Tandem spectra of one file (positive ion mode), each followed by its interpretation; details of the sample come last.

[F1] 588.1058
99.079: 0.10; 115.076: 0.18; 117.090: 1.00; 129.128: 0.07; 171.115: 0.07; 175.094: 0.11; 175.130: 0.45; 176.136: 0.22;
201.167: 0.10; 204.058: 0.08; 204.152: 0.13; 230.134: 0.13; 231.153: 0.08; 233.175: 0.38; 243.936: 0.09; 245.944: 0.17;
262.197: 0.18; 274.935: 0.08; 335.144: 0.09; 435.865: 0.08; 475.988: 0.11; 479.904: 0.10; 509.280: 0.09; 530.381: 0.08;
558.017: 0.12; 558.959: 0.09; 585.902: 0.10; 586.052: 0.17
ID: By mass alone: 115.076 C6H11O2+. Formula: undetermined. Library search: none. Retention 562 s.

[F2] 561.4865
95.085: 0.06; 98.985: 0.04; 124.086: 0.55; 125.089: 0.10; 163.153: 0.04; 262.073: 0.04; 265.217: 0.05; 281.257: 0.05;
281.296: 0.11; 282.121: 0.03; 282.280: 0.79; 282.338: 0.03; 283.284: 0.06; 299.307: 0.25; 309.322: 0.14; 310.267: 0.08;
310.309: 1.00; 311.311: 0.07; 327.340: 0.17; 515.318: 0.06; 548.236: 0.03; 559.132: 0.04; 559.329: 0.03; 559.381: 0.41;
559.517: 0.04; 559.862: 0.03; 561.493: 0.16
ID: Ion formula probably C34H66NaO4+. This ion alone may not settle the call. Retention 563 s.

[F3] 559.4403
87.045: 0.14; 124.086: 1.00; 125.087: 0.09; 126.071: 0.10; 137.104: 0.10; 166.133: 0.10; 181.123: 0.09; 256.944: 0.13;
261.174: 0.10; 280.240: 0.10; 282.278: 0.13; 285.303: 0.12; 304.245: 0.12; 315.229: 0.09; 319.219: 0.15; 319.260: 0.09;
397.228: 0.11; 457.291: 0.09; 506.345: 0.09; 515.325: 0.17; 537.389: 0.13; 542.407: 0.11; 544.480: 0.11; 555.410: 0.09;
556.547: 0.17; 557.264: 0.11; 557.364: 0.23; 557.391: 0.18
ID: By mass alone: 166.133 C9H16N3+, 124.086 C6H10N3+, 87.045 C4H7O2+. Formula: undetermined. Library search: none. Retention 566 s.

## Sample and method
Organism or sample type: Homo sapiens
Mass spectrometer: maXis
Study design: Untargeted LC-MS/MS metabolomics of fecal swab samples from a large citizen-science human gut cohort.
Clinical group: unhealthy (not otherwise specified)
Extract: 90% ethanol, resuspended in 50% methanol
Material: feces
Study: AmericanGut3K dataset
